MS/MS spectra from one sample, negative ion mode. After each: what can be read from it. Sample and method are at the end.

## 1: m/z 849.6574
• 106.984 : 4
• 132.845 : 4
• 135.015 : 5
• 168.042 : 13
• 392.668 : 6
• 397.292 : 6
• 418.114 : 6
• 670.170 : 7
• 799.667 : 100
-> Ion formula probably C47H95ClN2O6P-. This scan alone may not settle the call. Eluted at 584 s. Energy setting: 35.

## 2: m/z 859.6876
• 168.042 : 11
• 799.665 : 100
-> Neutral losses: C2H4O2 to 799.665. Peaks explained: 799.665 C46H92N2O6P-, 168.042 C4H11NO4P-. Likely the lipid SM 42:1;O2 (C47H95N2O6P, [M+HCOO]-). Eluted at 585 s. Energy setting: 35.

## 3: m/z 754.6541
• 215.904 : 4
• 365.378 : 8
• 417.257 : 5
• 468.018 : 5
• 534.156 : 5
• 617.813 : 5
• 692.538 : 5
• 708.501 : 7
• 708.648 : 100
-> Neutral losses: CH2O2 to 708.648. Composition C45H88NO7-; not identified further. This scan alone may not settle the call. Eluted at 585 s. Energy setting: 35.

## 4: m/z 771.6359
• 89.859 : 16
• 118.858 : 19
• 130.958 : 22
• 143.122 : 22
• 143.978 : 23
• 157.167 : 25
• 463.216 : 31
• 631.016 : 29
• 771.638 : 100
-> Ion formula probably C44H88N2O6P-. This scan alone may not settle the call. Some main peaks are unassigned, so the spectrum may be mixed. Eluted at 585 s. Energy setting: 35.

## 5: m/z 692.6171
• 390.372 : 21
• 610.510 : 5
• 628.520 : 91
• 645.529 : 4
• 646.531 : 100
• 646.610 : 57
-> Neutral losses: CH2O2 to 646.610. Ion formula probably C43H82NO5-. This scan alone may not settle the call. Some main peaks are unassigned, so the spectrum may be mixed. Eluted at 585 s. Energy setting: 35.

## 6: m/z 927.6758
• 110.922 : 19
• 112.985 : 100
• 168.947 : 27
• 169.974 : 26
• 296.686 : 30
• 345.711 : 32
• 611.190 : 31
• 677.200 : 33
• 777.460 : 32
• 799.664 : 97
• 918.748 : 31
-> Ion formula probably C49H97N2NaO10P-. This ion alone may not settle the call. Some main peaks are unassigned, so the spectrum may be mixed. The spectrum may be mixed. Eluted at 586 s. Energy setting: 35.

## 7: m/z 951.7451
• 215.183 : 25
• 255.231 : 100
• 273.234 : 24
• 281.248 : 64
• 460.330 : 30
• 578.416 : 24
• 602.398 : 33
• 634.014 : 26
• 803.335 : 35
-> Ion formula probably C56H101O11-. Eluted at 586 s. Energy setting: 35.

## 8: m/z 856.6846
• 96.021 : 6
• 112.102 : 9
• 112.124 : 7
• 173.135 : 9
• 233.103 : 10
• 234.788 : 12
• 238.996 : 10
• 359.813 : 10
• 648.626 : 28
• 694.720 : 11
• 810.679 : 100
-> Neutral losses: CH2O2 to 810.679. Assigned ions: 810.679 C48H92NO8-, 648.626 C42H82NO3-, 233.103 C10H17O6-. Ion formula probably C49H94NO10-. Eluted at 586 s. Energy setting: 35.

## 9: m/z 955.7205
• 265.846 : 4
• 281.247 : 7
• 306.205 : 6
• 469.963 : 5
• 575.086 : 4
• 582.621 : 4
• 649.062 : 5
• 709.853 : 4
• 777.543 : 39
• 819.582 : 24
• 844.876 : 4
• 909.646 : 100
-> Ion formula probably C56H100NaO10-. This ion alone may not settle the call. Some main peaks are unassigned, so the spectrum may be mixed. Eluted at 586 s. Energy setting: 35.

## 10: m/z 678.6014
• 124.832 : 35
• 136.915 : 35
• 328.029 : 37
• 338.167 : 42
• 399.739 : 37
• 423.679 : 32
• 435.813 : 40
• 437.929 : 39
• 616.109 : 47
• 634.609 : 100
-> Reads as inorganic or metal-containing ion. Eluted at 586 s. Energy setting: 35.

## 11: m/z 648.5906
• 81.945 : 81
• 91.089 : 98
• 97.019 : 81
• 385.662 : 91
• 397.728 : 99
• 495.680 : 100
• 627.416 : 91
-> Ion formula probably C41H78NO4-. This ion alone may not settle the call. Some main peaks are unassigned, so the spectrum may be mixed. The spectrum may be mixed. Eluted at 587 s. Energy setting: 35.

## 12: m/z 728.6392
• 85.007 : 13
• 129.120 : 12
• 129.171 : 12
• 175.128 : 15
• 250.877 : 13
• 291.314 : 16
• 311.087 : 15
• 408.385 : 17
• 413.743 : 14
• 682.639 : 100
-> Likely the lipid Cer 42:0;O4 (C42H85NO5, [M+HCOO]-). Eluted at 587 s. Energy setting: 35.

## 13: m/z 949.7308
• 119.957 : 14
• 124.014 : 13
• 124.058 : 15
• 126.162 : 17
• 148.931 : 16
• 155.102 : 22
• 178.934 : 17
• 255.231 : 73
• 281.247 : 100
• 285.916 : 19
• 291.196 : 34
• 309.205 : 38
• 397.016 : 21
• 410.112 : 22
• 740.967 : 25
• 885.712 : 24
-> Neutral losses: CH2O2 + H2O to 885.712. Ion formula probably C56H101O11-. Eluted at 588 s. Energy setting: 35.

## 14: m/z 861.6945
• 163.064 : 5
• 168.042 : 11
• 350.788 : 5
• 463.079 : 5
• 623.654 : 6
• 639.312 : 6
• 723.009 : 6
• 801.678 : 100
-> A weak lead: SM 42:1;O2, C47H95N2O6P, [M+HCOO]-. What was isolated is the M+2 isotope of that ion. Eluted at 588 s. Energy setting: 35.

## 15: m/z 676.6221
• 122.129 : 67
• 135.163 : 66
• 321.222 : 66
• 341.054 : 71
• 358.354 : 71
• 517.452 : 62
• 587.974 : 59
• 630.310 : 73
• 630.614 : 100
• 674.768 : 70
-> Neutral losses: CH2O2 to 630.614. Ion formula probably C43H82NO4-. This scan alone may not settle the call. Some main peaks are unassigned, so the spectrum may be mixed. Eluted at 589 s. Energy setting: 35.

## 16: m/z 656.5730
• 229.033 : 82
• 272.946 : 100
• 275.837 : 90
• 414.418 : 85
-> Ion formula probably C40H79ClNO3-. This ion alone may not settle the call. Some main peaks are unassigned, so the spectrum may be mixed. Eluted at 589 s. Energy setting: 35.

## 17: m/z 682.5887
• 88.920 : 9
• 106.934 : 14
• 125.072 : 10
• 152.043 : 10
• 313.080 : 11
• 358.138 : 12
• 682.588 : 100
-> Ion formula probably C42H81ClNO3-. This ion alone may not settle the call. Eluted at 589 s. Energy setting: 35.

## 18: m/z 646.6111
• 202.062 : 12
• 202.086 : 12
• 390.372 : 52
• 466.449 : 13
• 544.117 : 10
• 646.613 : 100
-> A weak lead: Cer 42:2;O2, C42H81NO3, [M-H]-. This scan alone may not settle the call. Eluted at 590 s. Energy setting: 35.

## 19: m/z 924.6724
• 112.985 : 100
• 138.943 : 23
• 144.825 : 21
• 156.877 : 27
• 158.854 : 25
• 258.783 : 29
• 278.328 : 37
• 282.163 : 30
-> Ion formula probably C50H95NNaO12-. This ion alone may not settle the call. Some main peaks are unassigned, so the spectrum may be mixed. Eluted at 591 s. Energy setting: 35.

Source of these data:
Species: Homo sapiens
Instrument: Obitrap ID-X Tribrid
Time: 2-10 days (fresh, pre-placement)
Method: HILIC, negative ESI, metabolomics
Material: tibial bone
Decomposition stage: Fresh
Clinical group: deceased body donor
Title: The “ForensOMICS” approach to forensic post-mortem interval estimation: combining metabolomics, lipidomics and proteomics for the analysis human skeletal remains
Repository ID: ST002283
